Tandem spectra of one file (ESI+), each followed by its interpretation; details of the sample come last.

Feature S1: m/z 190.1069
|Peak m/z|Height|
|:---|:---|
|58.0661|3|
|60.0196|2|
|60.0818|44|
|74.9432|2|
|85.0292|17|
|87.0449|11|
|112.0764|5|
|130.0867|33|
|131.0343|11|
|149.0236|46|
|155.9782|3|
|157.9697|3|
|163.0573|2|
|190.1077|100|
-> By mass alone: 112.0764 C6H10NO+, 87.0449 C4H7O2+, 85.0292 C4H5O2+, 60.0818 C3H10N+, 58.0661 C3H8N+. No confident formula. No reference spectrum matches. Observed at 12.0 min.

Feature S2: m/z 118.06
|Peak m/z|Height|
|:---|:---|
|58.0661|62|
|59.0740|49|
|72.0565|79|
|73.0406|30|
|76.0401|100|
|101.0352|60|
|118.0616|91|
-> By mass alone: 76.0401 C2H6NO2+. No confident formula. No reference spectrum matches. Observed at 12.0 min.

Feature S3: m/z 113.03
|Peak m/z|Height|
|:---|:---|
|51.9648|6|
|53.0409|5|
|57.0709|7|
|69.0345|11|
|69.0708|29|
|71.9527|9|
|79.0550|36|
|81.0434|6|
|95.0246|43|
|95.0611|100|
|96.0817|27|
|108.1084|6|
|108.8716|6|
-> No confident formula. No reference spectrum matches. Observed at 12.0 min.

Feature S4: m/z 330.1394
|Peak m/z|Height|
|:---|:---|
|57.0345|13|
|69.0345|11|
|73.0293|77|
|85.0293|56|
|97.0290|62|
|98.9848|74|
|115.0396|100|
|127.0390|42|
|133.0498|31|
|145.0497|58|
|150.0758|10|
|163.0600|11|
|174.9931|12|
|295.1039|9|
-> By mass alone: 115.0396 C5H7O3+, 97.0290 C5H5O2+, 85.0293 C4H5O2+, 73.0293 C3H5O2+, 69.0345 C4H5O+, 57.0345 C3H5O+. No confident formula. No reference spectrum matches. Observed at 12.0 min.

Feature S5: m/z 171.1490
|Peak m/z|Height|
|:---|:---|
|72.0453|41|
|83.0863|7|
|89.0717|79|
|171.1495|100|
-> By mass alone: 89.0717 C3H9N2O+, 83.0863 C6H11+, 72.0453 C3H6NO+. No confident formula. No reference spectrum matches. Observed at 12.0 min.

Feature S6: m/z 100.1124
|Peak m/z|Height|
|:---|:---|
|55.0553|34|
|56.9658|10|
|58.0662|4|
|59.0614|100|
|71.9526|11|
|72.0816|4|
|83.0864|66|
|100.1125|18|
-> By mass alone: 83.0864 C6H11+, 55.0553 C4H7+. No confident formula. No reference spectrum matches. Observed at 12.1 min.

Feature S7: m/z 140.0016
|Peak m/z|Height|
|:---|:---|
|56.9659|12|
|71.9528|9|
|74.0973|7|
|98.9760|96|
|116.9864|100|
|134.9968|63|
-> Reads as inorganic or metal-containing ion. Observed at 12.1 min.

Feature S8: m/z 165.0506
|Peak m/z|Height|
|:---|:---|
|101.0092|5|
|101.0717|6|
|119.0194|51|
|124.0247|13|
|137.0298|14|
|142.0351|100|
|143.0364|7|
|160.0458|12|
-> Reads as magnesium adduct ion (MgC6H9N2O2+). Observed at 12.1 min.

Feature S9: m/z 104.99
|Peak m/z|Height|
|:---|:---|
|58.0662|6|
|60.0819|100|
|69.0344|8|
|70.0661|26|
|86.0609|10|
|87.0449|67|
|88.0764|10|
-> No confident formula. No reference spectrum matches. Observed at 12.1 min.

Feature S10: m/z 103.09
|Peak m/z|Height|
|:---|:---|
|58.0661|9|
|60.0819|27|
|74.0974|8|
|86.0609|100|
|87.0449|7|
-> No confident formula. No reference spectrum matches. Observed at 12.2 min.

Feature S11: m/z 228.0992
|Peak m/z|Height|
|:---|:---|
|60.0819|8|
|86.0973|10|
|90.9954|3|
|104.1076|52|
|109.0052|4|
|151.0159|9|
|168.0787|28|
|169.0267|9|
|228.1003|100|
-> By mass alone: 104.1076 C5H14NO+, 86.0973 C5H12N+, 60.0819 C3H10N+. No confident formula. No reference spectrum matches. Observed at 12.3 min.

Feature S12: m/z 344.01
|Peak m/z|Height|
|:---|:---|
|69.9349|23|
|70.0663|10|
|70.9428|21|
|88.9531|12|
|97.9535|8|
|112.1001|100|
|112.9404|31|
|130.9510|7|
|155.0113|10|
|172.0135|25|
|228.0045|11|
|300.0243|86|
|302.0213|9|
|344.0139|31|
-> By mass alone: 70.0663 C4H8N+. No confident formula. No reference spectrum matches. Observed at 12.3 min.

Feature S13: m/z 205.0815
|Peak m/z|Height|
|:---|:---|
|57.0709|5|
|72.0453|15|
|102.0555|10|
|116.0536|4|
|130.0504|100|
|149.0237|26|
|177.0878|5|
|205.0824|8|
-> By mass alone: 130.0504 C5H8NO3+, 102.0555 C4H8NO2+, 72.0453 C3H6NO+. No confident formula. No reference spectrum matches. Observed at 12.3 min.

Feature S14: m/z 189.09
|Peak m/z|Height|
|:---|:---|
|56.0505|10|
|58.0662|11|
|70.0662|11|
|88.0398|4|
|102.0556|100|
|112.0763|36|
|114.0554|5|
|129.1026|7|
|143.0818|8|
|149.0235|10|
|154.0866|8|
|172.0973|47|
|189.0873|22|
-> By mass alone: 70.0662 C4H8N+, 58.0662 C3H8N+, 56.0505 C3H6N+. No confident formula. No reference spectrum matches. Observed at 12.3 min.

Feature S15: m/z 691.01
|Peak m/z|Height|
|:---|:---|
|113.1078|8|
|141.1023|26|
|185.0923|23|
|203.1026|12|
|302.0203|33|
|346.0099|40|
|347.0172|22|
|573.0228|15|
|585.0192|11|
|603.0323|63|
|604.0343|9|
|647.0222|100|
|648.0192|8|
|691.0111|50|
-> By mass alone: 113.1078 C6H13N2+. No confident formula. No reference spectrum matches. Observed at 12.3 min.

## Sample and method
Organism or sample type: Burkholderia_sp
Acquired on: Q Exactive
Preparation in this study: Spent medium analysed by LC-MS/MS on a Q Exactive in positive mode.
Run details: strain: URHA0054; treatment: bacterial isolate incubation in plant exudates; method: Q Exactive, positive mode, LC-MS/MS; material: spent medium
Dataset: Avena isolates exudates uptake
Keywords: Avena, isolates, exudates, uptake
